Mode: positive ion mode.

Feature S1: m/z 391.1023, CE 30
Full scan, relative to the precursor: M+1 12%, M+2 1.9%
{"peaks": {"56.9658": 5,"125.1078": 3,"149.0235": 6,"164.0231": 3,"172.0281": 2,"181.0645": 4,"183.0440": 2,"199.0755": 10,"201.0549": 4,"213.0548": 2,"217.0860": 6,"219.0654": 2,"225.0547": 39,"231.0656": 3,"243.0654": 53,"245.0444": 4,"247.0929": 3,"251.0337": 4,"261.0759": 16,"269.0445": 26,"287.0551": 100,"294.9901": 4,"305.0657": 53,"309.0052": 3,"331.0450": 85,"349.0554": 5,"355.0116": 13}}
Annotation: Tentative formulas, best first: C13H20N4O8P+ (score 0.14, explains 90%). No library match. It comes off at 0.2 min.

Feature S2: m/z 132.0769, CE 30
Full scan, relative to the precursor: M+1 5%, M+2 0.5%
{"peaks": {"86.0972": 26,"87.0561": 3,"90.0557": [100, "C3H8NO2+ loss of CH2N2"],"114.0667": 3,"132.0769": [73, "precursor"]}}
Annotation: [M+H]+ of C4H9N3O2, probably Creatine, CN(CC(=O)O)C(=N)N. Likely class: Carboxylic acids and derivatives. (p = 0.89). It comes off at 0.2 min.
Chance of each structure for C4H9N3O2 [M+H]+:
  Creatine, CN(CC(=O)O)C(=N)N, p=0.89
  something else, p=0.11

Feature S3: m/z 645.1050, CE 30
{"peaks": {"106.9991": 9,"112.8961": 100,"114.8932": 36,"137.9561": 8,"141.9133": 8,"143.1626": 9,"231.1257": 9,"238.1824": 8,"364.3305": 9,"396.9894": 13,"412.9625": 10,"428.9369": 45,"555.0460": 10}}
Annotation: Reads as inorganic or metal-containing ion. (p = 0.80) The spectrum may be mixed. It comes off at 0.2 min.

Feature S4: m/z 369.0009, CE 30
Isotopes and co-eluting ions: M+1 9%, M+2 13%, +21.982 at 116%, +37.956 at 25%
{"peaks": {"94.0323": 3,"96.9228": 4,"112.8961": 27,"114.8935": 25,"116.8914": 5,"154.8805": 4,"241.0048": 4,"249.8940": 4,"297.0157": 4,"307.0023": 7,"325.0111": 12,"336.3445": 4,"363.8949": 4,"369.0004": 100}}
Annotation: Reads as inorganic or metal-containing ion. (p = 0.80). It comes off at 0.2 min.

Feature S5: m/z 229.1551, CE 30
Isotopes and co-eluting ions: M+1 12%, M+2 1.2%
{"peaks": {"58.0661": [1, "C3H8N+"],"60.0818": [2, "C3H10N+"],"70.0661": [3, "C4H8N+"],"112.8962": 6,"114.0553": [1, "C5H8NO2+"],"124.0760": [1, "C7H10NO+"],"142.0864": [8, "C7H12NO2+ loss of C4H9NO"],"170.0816": [1, "C8H12NO3+ loss of C3H9N"],"229.1547": [100, "precursor"]}}
Annotation: [M]+ of C11H21N2O3; best candidate, uncertain: Tmap, CC(C(=O)N1CCCC1C(=O)[O-])[N+](C)(C)C. (p = 0.68). It comes off at 0.2 min.
Chance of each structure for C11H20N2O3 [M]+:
  Tmap, CC(C(=O)N1CCCC1C(=O)[O-])[N+](C)(C)C, p=0.68
  something else, p=0.32

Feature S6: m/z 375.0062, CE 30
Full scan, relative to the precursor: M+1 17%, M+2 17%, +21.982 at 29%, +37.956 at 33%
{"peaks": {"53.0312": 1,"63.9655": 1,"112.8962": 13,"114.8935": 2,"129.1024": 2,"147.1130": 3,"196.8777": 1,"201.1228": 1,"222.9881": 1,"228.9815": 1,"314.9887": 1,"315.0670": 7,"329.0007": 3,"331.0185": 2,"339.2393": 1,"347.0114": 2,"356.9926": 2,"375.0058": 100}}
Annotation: Precursor loses CO2 to 331.0185. Small ions: 147.1130 C6H15N2O2+. Formula: undetermined. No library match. It comes off at 0.2 min.

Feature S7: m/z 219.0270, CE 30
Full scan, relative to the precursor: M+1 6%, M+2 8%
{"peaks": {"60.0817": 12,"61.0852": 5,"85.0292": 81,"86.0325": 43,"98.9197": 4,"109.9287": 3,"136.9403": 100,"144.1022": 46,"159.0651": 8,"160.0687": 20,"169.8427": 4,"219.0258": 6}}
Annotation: Small ions: 85.0292 C4H5O2+. Formula: undetermined. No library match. It comes off at 0.2 min.

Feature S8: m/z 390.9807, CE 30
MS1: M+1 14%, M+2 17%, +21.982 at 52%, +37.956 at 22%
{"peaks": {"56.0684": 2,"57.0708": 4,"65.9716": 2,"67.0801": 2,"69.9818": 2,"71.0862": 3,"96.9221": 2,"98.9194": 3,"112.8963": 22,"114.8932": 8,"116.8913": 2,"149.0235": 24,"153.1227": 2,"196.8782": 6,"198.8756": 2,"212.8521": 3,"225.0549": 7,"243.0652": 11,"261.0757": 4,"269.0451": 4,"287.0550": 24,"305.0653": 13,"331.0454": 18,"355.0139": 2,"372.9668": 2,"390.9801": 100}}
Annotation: Small ions: 71.0862 C5H11+, 57.0708 C4H9+. Formula: undetermined. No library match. It comes off at 0.2 min.

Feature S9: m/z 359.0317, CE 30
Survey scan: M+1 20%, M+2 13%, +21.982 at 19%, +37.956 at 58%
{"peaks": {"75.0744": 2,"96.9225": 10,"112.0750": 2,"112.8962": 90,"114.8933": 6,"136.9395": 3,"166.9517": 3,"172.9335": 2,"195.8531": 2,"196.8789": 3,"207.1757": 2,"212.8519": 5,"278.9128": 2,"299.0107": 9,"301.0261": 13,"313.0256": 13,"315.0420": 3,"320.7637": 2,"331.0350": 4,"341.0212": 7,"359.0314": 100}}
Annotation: Reads as inorganic or metal-containing ion. (p = 0.80). It comes off at 0.2 min.

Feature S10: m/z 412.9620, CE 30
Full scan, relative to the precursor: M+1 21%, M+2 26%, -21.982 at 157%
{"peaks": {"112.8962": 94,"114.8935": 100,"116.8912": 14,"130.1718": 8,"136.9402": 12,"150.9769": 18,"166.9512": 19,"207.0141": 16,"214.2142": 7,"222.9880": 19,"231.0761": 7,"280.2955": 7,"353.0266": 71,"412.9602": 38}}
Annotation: Reads as inorganic or metal-containing ion. (p = 0.80). It comes off at 0.2 min.

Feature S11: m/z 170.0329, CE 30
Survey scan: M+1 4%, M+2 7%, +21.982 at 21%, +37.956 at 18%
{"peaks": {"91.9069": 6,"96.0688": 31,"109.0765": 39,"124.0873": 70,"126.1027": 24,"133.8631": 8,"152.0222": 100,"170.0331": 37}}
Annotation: Precursor loses H2O to 152.0222. Formula: undetermined. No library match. It comes off at 0.2 min.

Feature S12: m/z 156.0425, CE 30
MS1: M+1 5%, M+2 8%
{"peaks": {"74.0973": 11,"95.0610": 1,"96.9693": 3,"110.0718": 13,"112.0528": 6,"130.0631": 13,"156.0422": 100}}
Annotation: Precursor loses CO2 to 112.0528, C3H9N to 96.9693. Formula: undetermined. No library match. It comes off at 0.3 min.

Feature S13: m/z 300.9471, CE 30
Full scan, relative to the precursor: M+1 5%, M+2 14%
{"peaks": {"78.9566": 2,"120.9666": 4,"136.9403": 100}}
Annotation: Reads as salt cluster ion (C6H9O6Na2K2+). (p = 0.97). It comes off at 0.3 min.

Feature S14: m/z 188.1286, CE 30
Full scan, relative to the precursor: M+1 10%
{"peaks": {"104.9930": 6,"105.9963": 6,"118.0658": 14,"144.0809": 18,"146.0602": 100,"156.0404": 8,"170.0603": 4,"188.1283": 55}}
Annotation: Formula: undetermined. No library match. It comes off at 0.3 min.

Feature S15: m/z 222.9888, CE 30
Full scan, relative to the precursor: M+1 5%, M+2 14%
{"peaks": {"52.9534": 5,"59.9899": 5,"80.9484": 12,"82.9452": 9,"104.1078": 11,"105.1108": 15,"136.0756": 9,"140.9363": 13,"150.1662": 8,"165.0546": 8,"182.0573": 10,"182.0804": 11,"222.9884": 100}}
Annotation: Reads as inorganic or metal-containing ion. A better scan would help confirm this. (p = 0.78). It comes off at 0.3 min.

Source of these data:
Organism or sample type: Homo sapiens
Mass spectrometer: Thermo Q Exactive Orbitrap
Method: reversed-phase C18, positive mode
Extract: methanol
Clinical group: healthy control
Material: whole blood
Sample metadata: disease state: Healthy control; sample source: Whole blood
Dataset: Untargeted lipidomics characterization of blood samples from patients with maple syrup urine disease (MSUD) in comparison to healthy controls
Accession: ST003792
